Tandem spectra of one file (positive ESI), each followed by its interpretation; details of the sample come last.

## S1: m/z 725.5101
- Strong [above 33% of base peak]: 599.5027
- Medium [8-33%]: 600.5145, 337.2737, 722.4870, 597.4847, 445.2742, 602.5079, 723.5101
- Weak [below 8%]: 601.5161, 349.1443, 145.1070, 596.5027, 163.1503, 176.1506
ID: Likely CCCCCC=CCC=CCCCCCCCC(=O)OCC(COP(=O)(O)OCC)OC(=O)CCCCCCCC=CCC=CCCCCC or a close isomer (C41H73O8P, [M+H]+). Class: Glycerophospholipids. It comes off at 10.9 min.
Possible structures for C41H73O8P [M+H]+ (probability): 0.18 CCCCCC=CCC=CCCCCCCCC(=O)OCC(COP(=O)(O)OCC)OC(=O)CCCCCCCC=CCC=CCCCCC; 0.13 CCC=CCC=CCC=CCCCCCCCCCC(=O)OC(COC(=O)CCCCCCCC=CCCCCCC)COP(=O)(O)OCC; 0.07 CCCCC=CCCCCCCCC(=O)OCC(COP(=O)(O)OCC)OC(=O)CCCCCCCCC=CCC=CCC=CCCCCC; 0.05 CCCC=CCC=CCCCCCCCC(=O)OCC(COP(=O)(O)OCC)OC(=O)CCCCCCCCCC=CCC=CCCCCC; 0.05 CCC=CCC=CCC=CCCCCCC(=O)OC(COC(=O)CCCCCCCCCC=CCCCCCCCC)COP(=O)(O)OCC; 0.52 not listed

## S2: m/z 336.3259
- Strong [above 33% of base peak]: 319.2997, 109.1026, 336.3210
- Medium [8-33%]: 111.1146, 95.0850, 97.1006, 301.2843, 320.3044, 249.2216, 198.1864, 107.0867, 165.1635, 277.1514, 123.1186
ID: Precursor loses NH3 to 319.2997. Tentatively the lipid FA 22:2 amide (C22H41NO, [M+H]+). It comes off at 10.6 min.

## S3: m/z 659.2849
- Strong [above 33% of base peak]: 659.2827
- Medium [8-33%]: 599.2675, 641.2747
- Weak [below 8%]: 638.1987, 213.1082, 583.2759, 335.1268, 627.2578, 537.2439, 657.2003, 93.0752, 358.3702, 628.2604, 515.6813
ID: Precursor loses H2O to 641.2747, CH4O to 627.2578. Ion formula probably C36H44NaO10+. This scan alone may not settle the call. It comes off at 10.8 min.

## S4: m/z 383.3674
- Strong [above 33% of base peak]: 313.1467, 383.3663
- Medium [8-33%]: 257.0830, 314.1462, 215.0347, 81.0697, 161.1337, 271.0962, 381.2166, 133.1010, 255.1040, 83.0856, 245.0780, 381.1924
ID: Fragments with one fitting formula: 133.1010 C10H13+, 83.0856 C6H11+, 81.0697 C6H9+. No formula scored well. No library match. It comes off at 10.6 min.

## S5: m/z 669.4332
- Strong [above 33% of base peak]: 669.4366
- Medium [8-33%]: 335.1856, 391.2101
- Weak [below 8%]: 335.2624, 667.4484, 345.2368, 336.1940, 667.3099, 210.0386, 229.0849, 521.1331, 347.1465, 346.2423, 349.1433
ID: Ion formula probably C40H61O8+. This scan alone may not settle the call. It comes off at 10.6 min.

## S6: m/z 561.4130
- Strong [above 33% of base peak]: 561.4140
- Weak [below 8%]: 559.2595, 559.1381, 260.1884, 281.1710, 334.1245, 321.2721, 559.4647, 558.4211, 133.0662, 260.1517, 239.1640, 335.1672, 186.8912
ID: Composition C32H58NaO6+; not identified further. Another ion of the same compound would help confirm this. It comes off at 10.8 min.

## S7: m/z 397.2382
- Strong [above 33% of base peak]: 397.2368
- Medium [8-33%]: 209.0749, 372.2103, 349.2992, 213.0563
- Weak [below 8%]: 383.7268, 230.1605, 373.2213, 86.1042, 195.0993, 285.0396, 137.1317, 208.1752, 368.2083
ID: Ion formula probably C25H33O4+. May be an in-source fragment. It comes off at 10.7 min.

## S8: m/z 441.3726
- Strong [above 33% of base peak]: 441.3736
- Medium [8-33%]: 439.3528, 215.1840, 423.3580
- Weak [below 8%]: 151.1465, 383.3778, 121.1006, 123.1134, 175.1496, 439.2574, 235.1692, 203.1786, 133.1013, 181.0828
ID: Ion formula probably C30H49O2+. It comes off at 10.6 min.

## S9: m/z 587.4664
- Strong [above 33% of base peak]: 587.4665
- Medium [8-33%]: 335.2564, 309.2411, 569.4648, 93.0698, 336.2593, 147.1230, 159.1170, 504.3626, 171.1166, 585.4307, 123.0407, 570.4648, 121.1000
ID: Ion formula probably C37H63O5+. It comes off at 10.9 min.

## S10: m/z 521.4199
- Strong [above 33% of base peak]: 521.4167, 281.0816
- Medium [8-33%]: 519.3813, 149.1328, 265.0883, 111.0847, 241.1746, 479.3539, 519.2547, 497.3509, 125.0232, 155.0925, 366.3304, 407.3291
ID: Ion formula probably C32H57O5+. This scan alone may not settle the call. It comes off at 10.8 min.

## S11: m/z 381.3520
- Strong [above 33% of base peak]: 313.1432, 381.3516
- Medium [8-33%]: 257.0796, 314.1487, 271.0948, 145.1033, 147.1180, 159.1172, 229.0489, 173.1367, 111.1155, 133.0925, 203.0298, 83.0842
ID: Ion formula probably C28H45+. This scan alone may not settle the call. Some main peaks are unassigned, so the spectrum may be mixed. It comes off at 10.8 min.

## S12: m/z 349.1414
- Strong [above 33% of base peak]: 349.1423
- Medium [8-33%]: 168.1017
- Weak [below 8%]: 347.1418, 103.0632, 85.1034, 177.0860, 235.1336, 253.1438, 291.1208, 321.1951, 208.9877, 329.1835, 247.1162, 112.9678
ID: Composition C20H22NaO4+; not identified further. Another ion of the same compound would help confirm this. It comes off at 10.8 min.

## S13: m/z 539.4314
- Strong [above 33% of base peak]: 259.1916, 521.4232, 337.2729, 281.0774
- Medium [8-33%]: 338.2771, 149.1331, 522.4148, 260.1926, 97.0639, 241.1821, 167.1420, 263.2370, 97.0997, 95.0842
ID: Ion formula probably C32H59O6+. This scan alone may not settle the call. It comes off at 10.8 min.

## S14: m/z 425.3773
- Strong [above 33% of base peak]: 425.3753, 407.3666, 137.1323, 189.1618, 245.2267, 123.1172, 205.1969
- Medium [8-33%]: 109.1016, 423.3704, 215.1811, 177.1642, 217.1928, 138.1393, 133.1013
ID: Precursor loses H2O to 407.3666. Composition C30H49O+; not identified further. It comes off at 10.8 min.

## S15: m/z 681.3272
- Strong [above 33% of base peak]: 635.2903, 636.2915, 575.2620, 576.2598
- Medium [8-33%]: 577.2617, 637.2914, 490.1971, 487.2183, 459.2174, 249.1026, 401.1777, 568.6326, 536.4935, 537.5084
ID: No formula scored well. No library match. It comes off at 10.8 min.

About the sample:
Organism or sample type: Citrus sinensis
Instrument: maXis 4G
Preparation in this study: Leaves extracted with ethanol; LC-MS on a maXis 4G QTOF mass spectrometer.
Extract: ethanol
Material: leaf
Method: maXis 4G LC-MS
Project: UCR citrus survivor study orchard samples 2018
